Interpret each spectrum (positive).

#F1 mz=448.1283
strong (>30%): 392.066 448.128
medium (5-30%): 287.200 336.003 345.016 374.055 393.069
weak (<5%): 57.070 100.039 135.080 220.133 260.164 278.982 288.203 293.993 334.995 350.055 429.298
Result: Likely metal adduct ion. (p = 0.50). RT = 6.6 min

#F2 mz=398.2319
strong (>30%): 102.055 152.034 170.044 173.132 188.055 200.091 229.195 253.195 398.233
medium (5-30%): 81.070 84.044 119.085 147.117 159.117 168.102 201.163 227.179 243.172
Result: Ion C24H32NO4+, likely [M+H]+ of C24H31NO4; structure open. Class: Pyrrolines. (p = 0.89). RT = 6.6 min.
Structure candidates for C24H31NO4 [M+H]+, most likely first: Altercrasin E, CC=CC1C=C2C=CC3CC(C)CCC3C2(C)C(=O)C12C(=O)NC(C(C)O)C2=O: 15%; CC=CC=CC1C=CC2CC(C)C=CC2C1(C)C(O)=C1C(=O)NC(C(C)O)C1=O (in silico): 10%; other: 75%

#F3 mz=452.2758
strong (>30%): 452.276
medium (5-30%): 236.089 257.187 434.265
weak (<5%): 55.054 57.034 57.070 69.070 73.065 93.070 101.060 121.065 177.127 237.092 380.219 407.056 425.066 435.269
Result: Precursor loses H2O to 434.265. [M+Na]+ of C26H39NO4; a weak lead is Antibiotic PF 1052, CCC(C)C1C(=O)C(=C(O)C2C3C(C)CC(C)CC3C=CC2C2(C)OC2C)C(=O)N1C or something close to it. (p = 0.66). RT = 6.6 min.
Structure candidates for C26H39NO4 [M+Na]+, most likely first: Antibiotic PF 1052, CCC(C)C1C(=O)C(=C(O)C2C3C(C)CC(C)CC3C=CC2C2(C)OC2C)C(=O)N1C: 66%; C=C(C(C)O)C1C=CC2CC(C)CC(C)C2C1C(O)=C1C(=O)C(C(C)CC)N(C)C1=O: 7%; CC1=CC2CC(C)CC(C)C2C(C(=O)C2=C(O)C(C(C)C)N(C)C2=O)C1C1(C)OC1C: 6%; other: 21%

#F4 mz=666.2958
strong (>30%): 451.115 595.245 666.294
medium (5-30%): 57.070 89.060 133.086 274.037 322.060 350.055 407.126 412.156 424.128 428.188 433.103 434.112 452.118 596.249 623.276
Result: By mass alone: 133.086 C6H13O3+, 89.060 C4H9O2+, 57.070 C4H9+. Formula: undetermined. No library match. RT = 6.7 min

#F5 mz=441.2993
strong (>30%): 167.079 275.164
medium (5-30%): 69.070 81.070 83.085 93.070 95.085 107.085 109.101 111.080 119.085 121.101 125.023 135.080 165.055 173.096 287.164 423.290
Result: Precursor loses H2O to 423.290. By mass alone: 95.085 C7H11+, 81.070 C6H9+, 69.070 C5H9+. Formula: undetermined. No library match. RT = 6.7 min

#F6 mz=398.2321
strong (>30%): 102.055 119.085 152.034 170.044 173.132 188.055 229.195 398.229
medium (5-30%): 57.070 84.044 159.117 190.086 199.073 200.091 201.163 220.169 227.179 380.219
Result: Ion C24H32NO4+, likely [M+H]+ of C24H31NO4; structure open. Class: Pyrrolines. (p = 0.91). RT = 6.8 min.
Structure candidates for C24H31NO4 [M+H]+, most likely first: Altercrasin E, CC=CC1C=C2C=CC3CC(C)CCC3C2(C)C(=O)C12C(=O)NC(C(C)O)C2=O: 15%; CC=CC=CC1C=CC2CC(C)C=CC2C1(C)C(O)=C1C(=O)NC(C(C)O)C1=O (in silico): 10%; other: 75%

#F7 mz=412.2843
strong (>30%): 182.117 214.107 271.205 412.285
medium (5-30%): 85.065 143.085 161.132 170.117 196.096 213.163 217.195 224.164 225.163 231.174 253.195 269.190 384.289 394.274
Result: Precursor loses H2O to 394.274. Ion C26H38NO3+, likely [M+H]+ of C26H37NO3; structure open. Class: Prenol lipids. (p = 0.81). RT = 6.8 min

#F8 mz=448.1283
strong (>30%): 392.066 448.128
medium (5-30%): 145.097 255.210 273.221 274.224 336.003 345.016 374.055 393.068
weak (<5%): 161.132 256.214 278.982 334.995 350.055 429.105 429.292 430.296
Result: Precursor loses C4H8 to 392.066. By mass alone: 145.097 C6H13N2O2+. Formula: undetermined. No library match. RT = 6.8 min

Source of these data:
MS platform: Q Exactive
Study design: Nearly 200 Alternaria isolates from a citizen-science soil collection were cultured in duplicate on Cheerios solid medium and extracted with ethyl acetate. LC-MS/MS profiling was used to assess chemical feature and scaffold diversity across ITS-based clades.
Run type: pooled QC
Method: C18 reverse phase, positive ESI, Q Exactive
Dataset: Chemical and Genetic Fungal Diversity
Accession: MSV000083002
